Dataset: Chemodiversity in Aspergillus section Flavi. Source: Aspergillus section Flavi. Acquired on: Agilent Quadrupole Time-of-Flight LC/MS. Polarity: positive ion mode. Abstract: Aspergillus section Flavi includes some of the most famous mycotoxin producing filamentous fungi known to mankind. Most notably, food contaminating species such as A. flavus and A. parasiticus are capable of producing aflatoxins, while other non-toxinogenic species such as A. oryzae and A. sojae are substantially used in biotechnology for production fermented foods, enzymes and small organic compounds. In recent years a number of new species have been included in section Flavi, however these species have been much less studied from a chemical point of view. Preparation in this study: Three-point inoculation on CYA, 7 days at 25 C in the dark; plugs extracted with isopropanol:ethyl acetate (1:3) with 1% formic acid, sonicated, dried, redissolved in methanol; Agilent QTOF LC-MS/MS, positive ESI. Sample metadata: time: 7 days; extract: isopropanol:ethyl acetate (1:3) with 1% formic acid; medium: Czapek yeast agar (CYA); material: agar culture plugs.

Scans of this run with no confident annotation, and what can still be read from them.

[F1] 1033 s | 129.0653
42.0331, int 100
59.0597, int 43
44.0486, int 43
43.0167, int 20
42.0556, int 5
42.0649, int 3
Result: Ion formula probably C5H9N2O2+.
Peak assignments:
  42.0331 C2H4N+ (C3H5NO2 lost)
  44.0486 C2H6N+ (C3H3NO2 lost)
  59.0597 C2H7N2+ (C3H2O2 lost)

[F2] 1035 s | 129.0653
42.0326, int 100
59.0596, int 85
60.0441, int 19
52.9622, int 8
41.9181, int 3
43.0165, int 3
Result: The ion is C5H9N2O2+. This scan alone may not settle the call.
Peak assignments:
  59.0596 C2H7N2+ (C3H2O2 lost)
  60.0441 C2H6NO+ (C3H3NO lost)

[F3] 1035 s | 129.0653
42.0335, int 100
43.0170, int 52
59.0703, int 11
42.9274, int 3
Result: Ion formula probably C5H9N2O2+.
Chance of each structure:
  CC(=O)NCC(N)C(=O)O as [M+H-H2O]+ (0.09)
  N-(2-oxoazetidin-3-yl)acetamide, CC(=O)NC1CNC1=O as [M+H]+ (0.04)
  something else (0.87)
Peak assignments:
  42.0335 C2H4N+ (C3H5NO2 lost)
  43.0170 C2H3O+ (C3H6N2O lost)

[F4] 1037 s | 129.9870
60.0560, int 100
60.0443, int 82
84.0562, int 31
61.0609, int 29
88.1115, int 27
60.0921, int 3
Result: No formula scored well. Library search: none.

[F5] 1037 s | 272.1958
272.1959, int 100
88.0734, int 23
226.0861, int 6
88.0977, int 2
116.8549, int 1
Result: Ion formula probably C13H26N3O3+. This scan alone may not settle the call.

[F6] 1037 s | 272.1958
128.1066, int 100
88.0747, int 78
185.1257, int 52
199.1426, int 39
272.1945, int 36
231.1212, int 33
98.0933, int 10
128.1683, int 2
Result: Ion formula probably C13H26N3O3+. This scan alone may not settle the call.
Peak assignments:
  88.0747 C4H10NO+
  128.1066 C7H14NO+
  199.1426 C10H19N2O2+ (C3H7NO lost)
  272.1945 C13H26N3O3+ precursor

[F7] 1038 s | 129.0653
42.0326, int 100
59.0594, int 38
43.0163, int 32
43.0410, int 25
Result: Ion formula probably C5H9N2O2+.

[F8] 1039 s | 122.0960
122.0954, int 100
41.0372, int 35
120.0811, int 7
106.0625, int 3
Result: The ion is C8H12N+.

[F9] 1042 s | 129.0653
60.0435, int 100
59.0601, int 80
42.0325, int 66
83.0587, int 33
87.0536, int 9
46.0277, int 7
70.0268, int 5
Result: The ion is C5H9N2O2+. This scan alone may not settle the call.
Peak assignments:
  46.0277 CH4NO+ (C4H5NO lost)
  59.0601 C2H7N2+ (C3H2O2 lost)
  60.0435 C2H6NO+ (C3H3NO lost)

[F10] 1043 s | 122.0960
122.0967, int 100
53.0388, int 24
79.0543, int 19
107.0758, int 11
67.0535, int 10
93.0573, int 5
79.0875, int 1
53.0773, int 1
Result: The ion is C8H12N+. This scan alone may not settle the call.
Peak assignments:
  53.0388 C4H5+ (C4H7N lost)
  67.0535 C5H7+ (C3H5N lost)
  79.0543 C6H7+ (C2H5N lost)
  93.0573 C6H7N+•
  122.0967 C8H12N+ precursor

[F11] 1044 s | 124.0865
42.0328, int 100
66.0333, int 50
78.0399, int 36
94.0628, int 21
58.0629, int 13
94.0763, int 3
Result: [M+H]+ of C6H9N3; best candidate, uncertain: 3,3'-Iminobispropanenitrile, N#CCCNCCC#N. This scan alone may not settle the call.
Chance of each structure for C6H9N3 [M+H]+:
  3,3'-Iminobispropanenitrile, N#CCCNCCC#N (0.51)
  2,5-dimethylpyrimidin-4-amine, Cc1ncc(C)c(N)n1 (0.15)
  2-amino-4,6-dimethylpyrimidine, Cc1cc(C)nc(N)n1 (0.06)
  something else (0.28)
Peak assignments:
  42.0328 C2H4N+ (C4H6N2 lost)
  66.0333 C4H4N+ (C2H6N2 lost)

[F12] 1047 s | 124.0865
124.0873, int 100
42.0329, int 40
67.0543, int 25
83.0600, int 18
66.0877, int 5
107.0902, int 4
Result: The ion is C6H10N3+. This scan alone may not settle the call.
Peak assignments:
  42.0329 C2H4N+ (C4H6N2 lost)
  67.0543 C5H7+ (CH3N3 lost)
  83.0600 C4H7N2+ (C2H3N lost)
  124.0873 C6H10N3+ precursor

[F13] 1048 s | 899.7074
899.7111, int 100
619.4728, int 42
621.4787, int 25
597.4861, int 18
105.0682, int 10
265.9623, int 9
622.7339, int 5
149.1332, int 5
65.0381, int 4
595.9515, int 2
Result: Ion formula probably C57H96NaO6+.
Peak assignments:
  65.0381 C5H5+
  619.4728 C41H63O4+
  899.7111 C57H96NaO6+ precursor

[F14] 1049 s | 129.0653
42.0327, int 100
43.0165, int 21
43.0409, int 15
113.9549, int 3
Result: The ion is C5H9N2O2+. This scan alone may not settle the call.
Peak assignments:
  42.0327 C2H4N+ (C3H5NO2 lost)

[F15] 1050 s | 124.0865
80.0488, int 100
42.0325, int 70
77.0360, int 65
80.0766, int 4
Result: Likely formula C6H9N3 ([M+H]+, ion C6H10N3+).

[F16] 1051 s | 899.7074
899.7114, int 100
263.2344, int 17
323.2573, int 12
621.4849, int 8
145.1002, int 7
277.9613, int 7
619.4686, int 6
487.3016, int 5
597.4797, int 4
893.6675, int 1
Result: Ion formula probably C57H96NaO6+.
Peak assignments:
  145.1002 C11H13+
  263.2344 C16H32NaO+
  323.2573 C20H35O3+
  487.3016 C27H44NaO6+
  899.7114 C57H96NaO6+ precursor

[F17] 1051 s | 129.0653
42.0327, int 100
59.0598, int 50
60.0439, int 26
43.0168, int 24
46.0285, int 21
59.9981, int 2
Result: Ion formula probably C5H9N2O2+.
Chance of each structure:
  CC(=O)NCC(N)C(=O)O as [M+H-H2O]+ (0.09)
  N-(2-oxoazetidin-3-yl)acetamide, CC(=O)NC1CNC1=O as [M+H]+ (0.04)
  something else (0.87)
Peak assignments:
  42.0327 C2H4N+ (C3H5NO2 lost)
  43.0168 C2H3O+ (C3H6N2O lost)
  46.0285 CH4NO+ (C4H5NO lost)
  59.0598 C2H7N2+ (C3H2O2 lost)
  60.0439 C2H6NO+ (C3H3NO lost)

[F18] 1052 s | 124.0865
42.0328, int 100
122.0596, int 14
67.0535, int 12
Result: Likely formula C6H9N3 ([M+H]+, ion C6H10N3+). This scan alone may not settle the call.
Chance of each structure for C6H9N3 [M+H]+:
  2,4,6-trimethyl-1,3,5-triazine, Cc1nc(C)nc(C)n1 (0.31)
  something else (0.69)
Peak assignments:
  42.0328 C2H4N+ (C4H6N2 lost)
  67.0535 C5H7+ (CH3N3 lost)

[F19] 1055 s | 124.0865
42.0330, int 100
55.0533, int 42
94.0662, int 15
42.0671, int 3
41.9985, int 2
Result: Likely formula C6H9N3 ([M+H]+, ion C6H10N3+).
Peak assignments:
  42.0330 C2H4N+ (C4H6N2 lost)
  55.0533 C4H7+ (C2H3N3 lost)

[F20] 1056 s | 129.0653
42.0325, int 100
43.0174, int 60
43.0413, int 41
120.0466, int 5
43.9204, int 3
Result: Ion formula probably C5H9N2O2+.
Chance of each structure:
  CC(=O)NCC(N)C(=O)O as [M+H-H2O]+ (0.09)
  N-(2-oxoazetidin-3-yl)acetamide, CC(=O)NC1CNC1=O as [M+H]+ (0.04)
  something else (0.87)
Peak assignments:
  43.0174 C2H3O+ (C3H6N2O lost)

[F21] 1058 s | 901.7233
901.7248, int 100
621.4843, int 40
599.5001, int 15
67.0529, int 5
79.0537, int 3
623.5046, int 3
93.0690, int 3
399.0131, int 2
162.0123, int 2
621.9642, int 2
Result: Ion formula probably C57H98NaO6+.
Peak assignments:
  79.0537 C6H7+
  93.0690 C7H9+
  901.7248 C57H98NaO6+ precursor

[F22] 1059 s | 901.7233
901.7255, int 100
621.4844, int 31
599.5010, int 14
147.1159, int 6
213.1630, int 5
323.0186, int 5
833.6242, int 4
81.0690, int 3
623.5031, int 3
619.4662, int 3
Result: Ion formula probably C57H98NaO6+.
Peak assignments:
  81.0690 C6H9+
  147.1159 C11H15+
  213.1630 C16H21+
  619.4662 C39H64NaO4+
  623.5031 C41H67O4+
  901.7255 C57H98NaO6+ precursor

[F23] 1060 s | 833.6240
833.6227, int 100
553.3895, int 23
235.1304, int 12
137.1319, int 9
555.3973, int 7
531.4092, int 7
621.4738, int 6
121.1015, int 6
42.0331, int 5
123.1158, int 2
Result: Ion formula probably C51H86NaO7+. This scan alone may not settle the call.
Chance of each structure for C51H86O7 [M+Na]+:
  CCC=CCC1C(O)CCC1CC(=O)OCC(COC(=O)CCCCCCCC=CCC=CCCCCC)OC(=O)CCCCCCCC=CCC=CCCCCC (0.16)
  CCC=CCC1C(O)CCC1CC(=O)OC(COC(=O)CCCCCCCC=CCC=CCCCCC)COC(=O)CCCCCCCC=CCC=CCCCCC (0.06)
  something else (0.78)
Peak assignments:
  121.1015 C9H13+
  123.1158 C9H15+
  137.1319 C10H17+
  235.1304 C12H20NaO3+
  553.3895 C35H53O5+
  833.6227 C51H86NaO7+ precursor

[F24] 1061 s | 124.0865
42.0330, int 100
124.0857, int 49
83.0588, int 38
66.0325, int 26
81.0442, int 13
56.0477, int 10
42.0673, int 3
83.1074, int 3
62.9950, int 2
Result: The ion is C6H10N3+. This scan alone may not settle the call.
Peak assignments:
  42.0330 C2H4N+ (C4H6N2 lost)
  81.0442 C4H5N2+ (C2H5N lost)
  124.0857 C6H10N3+ precursor

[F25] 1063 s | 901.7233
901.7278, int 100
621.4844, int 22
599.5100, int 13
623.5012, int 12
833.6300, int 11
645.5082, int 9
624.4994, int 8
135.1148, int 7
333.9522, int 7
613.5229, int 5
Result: Ion formula probably C57H98NaO6+.

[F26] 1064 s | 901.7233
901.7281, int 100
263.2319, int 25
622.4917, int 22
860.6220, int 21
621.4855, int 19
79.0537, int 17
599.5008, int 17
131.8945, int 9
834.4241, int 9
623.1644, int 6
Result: Ion formula probably C57H98NaO6+.
Peak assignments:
  79.0537 C6H7+
  901.7281 C57H98NaO6+ precursor

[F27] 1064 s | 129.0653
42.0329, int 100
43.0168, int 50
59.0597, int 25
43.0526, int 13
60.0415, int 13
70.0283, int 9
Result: The ion is C5H9N2O2+. This scan alone may not settle the call.
Peak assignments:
  42.0329 C2H4N+ (C3H5NO2 lost)
  43.0168 C2H3O+ (C3H6N2O lost)
  59.0597 C2H7N2+ (C3H2O2 lost)
  70.0283 C3H4NO+ (C2H5NO lost)

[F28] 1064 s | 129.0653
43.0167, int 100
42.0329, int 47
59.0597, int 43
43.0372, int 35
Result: Ion formula probably C5H9N2O2+.
Chance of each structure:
  CC(=O)NCC(N)C(=O)O as [M+H-H2O]+ (0.09)
  N-(2-oxoazetidin-3-yl)acetamide, CC(=O)NC1CNC1=O as [M+H]+ (0.04)
  something else (0.87)
Peak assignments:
  42.0329 C2H4N+ (C3H5NO2 lost)
  43.0167 C2H3O+ (C3H6N2O lost)
  59.0597 C2H7N2+ (C3H2O2 lost)

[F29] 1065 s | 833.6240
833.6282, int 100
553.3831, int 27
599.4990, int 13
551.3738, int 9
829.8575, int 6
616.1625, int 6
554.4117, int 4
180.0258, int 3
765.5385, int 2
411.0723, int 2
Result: Ion formula probably C51H86NaO7+. This scan alone may not settle the call.
Chance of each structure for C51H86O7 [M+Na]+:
  CCC=CCC1C(O)CCC1CC(=O)OCC(COC(=O)CCCCCCCC=CCC=CCCCCC)OC(=O)CCCCCCCC=CCC=CCCCCC (0.16)
  CCC=CCC1C(O)CCC1CC(=O)OC(COC(=O)CCCCCCCC=CCC=CCCCCC)COC(=O)CCCCCCCC=CCC=CCCCCC (0.06)
  something else (0.78)
Peak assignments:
  551.3738 C35H51O5+
  553.3831 C33H54NaO5+
  599.4990 C37H68NaO4+
  833.6282 C51H86NaO7+ precursor

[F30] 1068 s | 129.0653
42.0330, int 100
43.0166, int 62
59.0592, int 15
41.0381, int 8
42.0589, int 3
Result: Ion formula probably C5H9N2O2+.
Chance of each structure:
  CC(=O)NCC(N)C(=O)O as [M+H-H2O]+ (0.09)
  N-(2-oxoazetidin-3-yl)acetamide, CC(=O)NC1CNC1=O as [M+H]+ (0.04)
  something else (0.87)
Peak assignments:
  41.0381 C3H5+ (C2H4N2O2 lost)
  42.0330 C2H4N+ (C3H5NO2 lost)
  59.0592 C2H7N2+ (C3H2O2 lost)

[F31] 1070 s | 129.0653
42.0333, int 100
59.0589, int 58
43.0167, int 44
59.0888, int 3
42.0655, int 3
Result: Ion formula probably C5H9N2O2+.

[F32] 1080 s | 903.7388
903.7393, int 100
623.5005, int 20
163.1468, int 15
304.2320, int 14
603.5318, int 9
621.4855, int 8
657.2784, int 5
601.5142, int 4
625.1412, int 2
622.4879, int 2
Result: Ion formula probably C57H100NaO6+.
Peak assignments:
  163.1468 C12H19+
  601.5142 C37H70NaO4+
  903.7393 C57H100NaO6+ precursor

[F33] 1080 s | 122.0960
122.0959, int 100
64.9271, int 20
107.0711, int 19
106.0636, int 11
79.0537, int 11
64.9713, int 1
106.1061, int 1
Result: The ion is C8H12N+.

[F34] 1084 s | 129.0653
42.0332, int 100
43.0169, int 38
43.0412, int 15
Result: Ion formula probably C5H9N2O2+.
Chance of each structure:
  CC(=O)NCC(N)C(=O)O as [M+H-H2O]+ (0.09)
  N-(2-oxoazetidin-3-yl)acetamide, CC(=O)NC1CNC1=O as [M+H]+ (0.04)
  something else (0.87)
Peak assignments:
  42.0332 C2H4N+ (C3H5NO2 lost)
  43.0169 C2H3O+ (C3H6N2O lost)
